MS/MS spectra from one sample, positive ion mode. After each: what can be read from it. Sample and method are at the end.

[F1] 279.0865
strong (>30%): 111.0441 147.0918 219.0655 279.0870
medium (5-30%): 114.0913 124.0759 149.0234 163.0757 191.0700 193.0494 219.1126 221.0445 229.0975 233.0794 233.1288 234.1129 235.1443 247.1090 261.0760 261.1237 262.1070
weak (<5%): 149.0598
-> Ion formula probably C14H15O6+. Confidence 0.75. Observed at 3.3 min.
Peak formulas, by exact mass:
279.0870 C14H15O6+ (precursor)
261.0760 C14H13O5+
221.0445 C11H9O5+
219.0655 C12H11O4+
193.0494 C10H9O4+
191.0700 C11H11O3+
163.0757 C10H11O2+
149.0598 C9H9O2+
149.0234 C8H5O3+
111.0441 C6H7O2+

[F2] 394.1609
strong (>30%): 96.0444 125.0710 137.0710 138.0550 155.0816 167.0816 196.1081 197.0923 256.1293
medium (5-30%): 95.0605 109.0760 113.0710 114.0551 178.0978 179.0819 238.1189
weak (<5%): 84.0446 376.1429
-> Ion formula probably C18H24N3O7+. Confidence 0.60. Observed at 3.4 min.
Peak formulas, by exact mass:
256.1293 C11H18N3O4+
238.1189 C11H16N3O3+
197.0923 C9H13N2O3+
196.1081 C9H14N3O2+
179.0819 C9H11N2O2+
178.0978 C9H12N3O+
167.0816 C8H11N2O2+
155.0816 C7H11N2O2+
138.0550 C7H8NO2+
137.0710 C7H9N2O+
125.0710 C6H9N2O+
114.0551 C5H8NO2+
113.0710 C5H9N2O+
109.0760 C6H9N2+
96.0444 C5H6NO+
95.0605 C5H7N2+
84.0446 C4H6NO+

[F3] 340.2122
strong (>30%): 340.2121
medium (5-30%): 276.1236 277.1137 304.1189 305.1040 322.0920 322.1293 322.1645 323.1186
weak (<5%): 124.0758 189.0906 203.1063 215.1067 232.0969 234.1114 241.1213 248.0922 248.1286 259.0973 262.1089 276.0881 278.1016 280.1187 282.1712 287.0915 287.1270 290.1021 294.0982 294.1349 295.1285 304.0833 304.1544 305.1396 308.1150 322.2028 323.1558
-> Precursor loses H2O to 322.2028. Fragments with one fitting formula: 124.0758 C7H10NO+. No confident formula. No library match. Observed at 3.4 min.

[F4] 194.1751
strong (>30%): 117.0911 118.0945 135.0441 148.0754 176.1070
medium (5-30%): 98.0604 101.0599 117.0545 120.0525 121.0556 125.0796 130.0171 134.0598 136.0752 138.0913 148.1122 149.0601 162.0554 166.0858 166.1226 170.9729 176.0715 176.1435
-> No confident formula. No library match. Observed at 3.4 min.

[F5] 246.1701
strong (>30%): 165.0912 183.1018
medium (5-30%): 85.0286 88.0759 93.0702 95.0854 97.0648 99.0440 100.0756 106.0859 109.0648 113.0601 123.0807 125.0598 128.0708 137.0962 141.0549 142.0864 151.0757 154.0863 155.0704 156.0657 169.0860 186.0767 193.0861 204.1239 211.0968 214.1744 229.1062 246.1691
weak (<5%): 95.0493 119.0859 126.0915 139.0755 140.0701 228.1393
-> Ion formula probably C12H24NO4+. Confidence 0.88. Observed at 3.2 min.
Peak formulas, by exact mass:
246.1691 C12H24NO4+ (precursor)
204.1239 C9H18NO4+
183.1018 C10H15O3+
169.0860 C9H13O3+
165.0912 C10H13O2+
151.0757 C9H11O2+
137.0962 C9H13O+
125.0598 C7H9O2+
123.0807 C8H11O+
119.0859 C9H11+
113.0601 C6H9O2+
109.0648 C7H9O+
99.0440 C5H7O2+
97.0648 C6H9O+
95.0854 C7H11+
95.0493 C6H7O+
93.0702 C7H9+
85.0286 C4H5O2+

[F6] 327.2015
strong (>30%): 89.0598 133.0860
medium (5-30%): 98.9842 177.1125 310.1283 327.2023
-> Tentatively heptaethylene glycol, OCCOCCOCCOCCOCCOCCOCCO or a related isomer (C14H30O8, [M+H]+). Confidence 0.70. Observed at 3.3 min.
Peak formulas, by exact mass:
327.2023 C14H31O8+ (precursor)
177.1125 C8H17O4+
133.0860 C6H13O3+
89.0598 C4H9O2+
Structure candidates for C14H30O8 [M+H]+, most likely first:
heptaethylene glycol, OCCOCCOCCOCCOCCOCCOCCO (14%)
other (86%)

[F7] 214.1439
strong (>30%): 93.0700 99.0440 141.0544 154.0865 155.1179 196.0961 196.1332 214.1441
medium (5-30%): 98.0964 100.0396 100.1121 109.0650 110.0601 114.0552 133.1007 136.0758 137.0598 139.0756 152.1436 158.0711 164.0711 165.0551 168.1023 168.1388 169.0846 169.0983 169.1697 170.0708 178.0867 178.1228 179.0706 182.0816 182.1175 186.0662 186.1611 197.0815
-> Likely formula C11H19NO3 ([M+H]+, ion C11H20NO3+). Confidence 0.84. Observed at 3.5 min.
Peak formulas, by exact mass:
214.1441 C11H20NO3+ (precursor)
196.1332 C11H18NO2+
182.1175 C10H16NO2+
178.1228 C11H16NO+
168.1388 C10H18NO+
168.1023 C9H14NO2+
154.0865 C8H12NO2+
152.1436 C10H18N+
141.0544 C7H9O3+
139.0756 C8H11O2+
137.0598 C8H9O2+
136.0758 C8H10NO+
133.1007 C10H13+
114.0552 C5H8NO2+
110.0601 C6H8NO+
109.0650 C7H9O+
100.1121 C6H14N+
100.0396 C4H6NO2+
99.0440 C5H7O2+
98.0964 C6H12N+
93.0700 C7H9+

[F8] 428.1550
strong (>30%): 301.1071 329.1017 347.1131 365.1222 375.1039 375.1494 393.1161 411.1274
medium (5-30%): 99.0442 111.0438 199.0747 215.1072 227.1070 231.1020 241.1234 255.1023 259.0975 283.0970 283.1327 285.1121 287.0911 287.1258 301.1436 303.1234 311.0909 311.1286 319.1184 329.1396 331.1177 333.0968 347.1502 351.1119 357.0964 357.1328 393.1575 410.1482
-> Likely formula C19H22O10 ([M+NH4]+, ion C19H26NO10+). Confidence 0.89. Observed at 3.4 min.
Peak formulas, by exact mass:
365.1222 C18H21O8+
357.0964 C19H17O7+
347.1131 C18H19O7+
333.0968 C17H17O7+
331.1177 C18H19O6+
329.1017 C18H17O6+
319.1184 C17H19O6+
311.0909 C18H15O5+
303.1234 C17H19O5+
301.1436 C18H21O4+
301.1071 C17H17O5+
287.0911 C16H15O5+
285.1121 C17H17O4+
283.1327 C18H19O3+
283.0970 C17H15O4+
259.0975 C15H15O4+
255.1023 C16H15O3+
241.1234 C16H17O2+
231.1020 C14H15O3+
227.1070 C15H15O2+
215.1072 C14H15O2+
199.0747 C13H11O2+
111.0438 C6H7O2+
99.0442 C5H7O2+

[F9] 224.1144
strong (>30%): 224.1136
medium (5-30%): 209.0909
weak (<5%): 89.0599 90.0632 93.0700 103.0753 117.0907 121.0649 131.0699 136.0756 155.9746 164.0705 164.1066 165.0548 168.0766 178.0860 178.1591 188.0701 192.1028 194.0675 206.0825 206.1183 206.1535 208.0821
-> Likely formula C9H13N5O2 ([M+H]+, ion C9H14N5O2+). Confidence 0.74. Observed at 3.3 min.
Peak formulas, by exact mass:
224.1136 C9H14N5O2+ (precursor)
209.0909 C8H11N5O2+•
194.0675 C7H8N5O2+
168.0766 C7H10N3O2+
103.0753 C5H11O2+

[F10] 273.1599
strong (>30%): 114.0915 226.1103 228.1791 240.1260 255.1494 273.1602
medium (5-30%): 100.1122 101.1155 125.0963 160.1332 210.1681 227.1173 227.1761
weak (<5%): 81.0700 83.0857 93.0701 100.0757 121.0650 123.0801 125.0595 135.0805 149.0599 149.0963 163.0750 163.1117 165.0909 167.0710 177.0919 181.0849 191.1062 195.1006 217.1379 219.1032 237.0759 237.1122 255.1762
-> Ion formula probably C16H21N2O2+. This scan alone may not settle the call. Confidence 0.71. Observed at 3.2 min.
Peak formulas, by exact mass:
273.1602 C16H21N2O2+ (precursor)
255.1494 C16H19N2O+
240.1260 C15H16N2O+•
227.1173 C14H15N2O+
226.1103 C14H14N2O+•
191.1062 C12H15O2+
177.0919 C11H13O2+
165.0909 C10H13O2+
163.1117 C11H15O+
163.0750 C10H11O2+
149.0963 C10H13O+
149.0599 C9H9O2+
135.0805 C9H11O+
125.0963 C8H13O+
125.0595 C7H9O2+
123.0801 C8H11O+
121.0650 C8H9O+
114.0915 C6H12NO+
100.1122 C6H14N+
100.0757 C5H10NO+
93.0701 C7H9+
83.0857 C6H11+
81.0700 C6H9+

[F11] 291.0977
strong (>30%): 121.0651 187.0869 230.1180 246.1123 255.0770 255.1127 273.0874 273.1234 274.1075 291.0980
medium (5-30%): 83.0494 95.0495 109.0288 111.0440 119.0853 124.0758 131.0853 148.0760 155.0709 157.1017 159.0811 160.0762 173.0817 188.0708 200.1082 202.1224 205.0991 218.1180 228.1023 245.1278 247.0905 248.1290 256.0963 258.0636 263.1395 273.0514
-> Likely formula C14H14N2O5 ([M+H]+, ion C14H15N2O5+). Observed at 3.4 min.

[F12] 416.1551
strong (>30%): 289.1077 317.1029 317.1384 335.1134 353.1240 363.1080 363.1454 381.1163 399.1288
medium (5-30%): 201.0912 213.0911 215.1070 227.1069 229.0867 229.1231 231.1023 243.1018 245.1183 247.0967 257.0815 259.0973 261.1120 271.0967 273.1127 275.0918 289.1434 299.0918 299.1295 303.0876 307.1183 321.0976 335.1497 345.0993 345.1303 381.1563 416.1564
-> Likely formula C18H22O10 ([M+NH4]+, ion C18H26NO10+). Confidence 0.99. Observed at 3.5 min.
Peak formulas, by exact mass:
416.1564 C18H26NO10+ (precursor)
399.1288 C18H23O10+
363.1080 C18H19O8+
353.1240 C17H21O8+
335.1134 C17H19O7+
321.0976 C16H17O7+
317.1029 C17H17O6+
307.1183 C16H19O6+
303.0876 C16H15O6+
299.0918 C17H15O5+
289.1434 C17H21O4+
289.1077 C16H17O5+
275.0918 C15H15O5+
273.1127 C16H17O4+
271.0967 C16H15O4+
261.1120 C15H17O4+
259.0973 C15H15O4+
257.0815 C15H13O4+
247.0967 C14H15O4+
245.1183 C15H17O3+
243.1018 C15H15O3+
231.1023 C14H15O3+
229.1231 C15H17O2+
227.1069 C15H15O2+
215.1070 C14H15O2+
213.0911 C14H13O2+
201.0912 C13H13O2+

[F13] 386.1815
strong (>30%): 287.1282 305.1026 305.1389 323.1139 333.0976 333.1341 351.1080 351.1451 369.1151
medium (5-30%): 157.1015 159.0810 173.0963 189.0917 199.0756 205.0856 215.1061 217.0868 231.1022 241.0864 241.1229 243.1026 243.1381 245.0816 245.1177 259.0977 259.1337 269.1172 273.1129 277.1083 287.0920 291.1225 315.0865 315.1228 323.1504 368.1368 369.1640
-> Likely formula C18H24O8 ([M+NH4]+, ion C18H28NO8+). Confidence 0.97. Observed at 3.5 min.
Peak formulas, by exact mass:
351.1451 C18H23O7+
333.1341 C18H21O6+
323.1504 C17H23O6+
323.1139 C16H19O7+
315.1228 C18H19O5+
305.1389 C17H21O5+
305.1026 C16H17O6+
291.1225 C16H19O5+
287.1282 C17H19O4+
287.0920 C16H15O5+
277.1083 C15H17O5+
273.1129 C16H17O4+
269.1172 C17H17O3+
259.1337 C16H19O3+
259.0977 C15H15O4+
245.1177 C15H17O3+
243.1381 C16H19O2+
243.1026 C15H15O3+
241.1229 C16H17O2+
241.0864 C15H13O3+
205.0856 C12H13O3+
199.0756 C13H11O2+
189.0917 C12H13O2+
173.0963 C12H13O+
159.0810 C11H11O+
157.1015 C12H13+

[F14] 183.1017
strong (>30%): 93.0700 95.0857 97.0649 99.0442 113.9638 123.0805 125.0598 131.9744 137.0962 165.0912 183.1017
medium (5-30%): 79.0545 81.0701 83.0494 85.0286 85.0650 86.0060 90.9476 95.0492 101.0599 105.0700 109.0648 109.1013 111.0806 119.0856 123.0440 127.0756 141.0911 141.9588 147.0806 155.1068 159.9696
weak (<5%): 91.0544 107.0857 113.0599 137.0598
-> Likely formula C10H14O3 ([M+H]+, ion C10H15O3+). Confidence 0.84. Observed at 3.5 min.
Peak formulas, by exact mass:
183.1017 C10H15O3+ (precursor)
165.0912 C10H13O2+
155.1068 C9H15O2+
147.0806 C10H11O+
141.0911 C8H13O2+
137.0962 C9H13O+
137.0598 C8H9O2+
127.0756 C7H11O2+
125.0598 C7H9O2+
123.0805 C8H11O+
123.0440 C7H7O2+
119.0856 C9H11+
113.0599 C6H9O2+
111.0806 C7H11O+
109.1013 C8H13+
109.0648 C7H9O+
107.0857 C8H11+
105.0700 C8H9+
101.0599 C5H9O2+
99.0442 C5H7O2+
97.0649 C6H9O+
95.0857 C7H11+
95.0492 C6H7O+
93.0700 C7H9+
91.0544 C7H7+
85.0650 C5H9O+
85.0286 C4H5O2+
83.0494 C5H7O+
81.0701 C6H9+
79.0545 C6H7+

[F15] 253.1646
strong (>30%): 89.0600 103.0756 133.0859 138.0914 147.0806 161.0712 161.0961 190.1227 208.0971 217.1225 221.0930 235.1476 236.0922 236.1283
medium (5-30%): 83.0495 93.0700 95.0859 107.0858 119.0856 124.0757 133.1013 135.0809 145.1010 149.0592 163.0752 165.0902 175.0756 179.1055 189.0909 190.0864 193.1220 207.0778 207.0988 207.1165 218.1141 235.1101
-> Fragments with one fitting formula: 138.0914 C8H12NO+, 133.0859 C6H13O3+, 124.0757 C7H10NO+, 103.0756 C5H11O2+, 89.0600 C4H9O2+. Often a marker: 133.0859 (polyethylene glycol unit), 89.0600 (polyethylene glycol unit); isomers are possible. No confident formula. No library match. Observed at 3.4 min.

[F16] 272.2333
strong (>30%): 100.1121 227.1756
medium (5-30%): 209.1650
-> Ion formula probably C14H30N3O2+. This scan alone may not settle the call. Confidence 0.71. Observed at 3.2 min.
Peak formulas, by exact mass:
227.1756 C12H23N2O2+
209.1650 C12H21N2O+
100.1121 C6H14N+

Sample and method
Source given for the study: environmental samples
Acquired on: Q Exactive
Material: reef water dissolved organic matter
Setting: coral reef
Project: Moorea2021 Diel PearlJam Recharge
Accession: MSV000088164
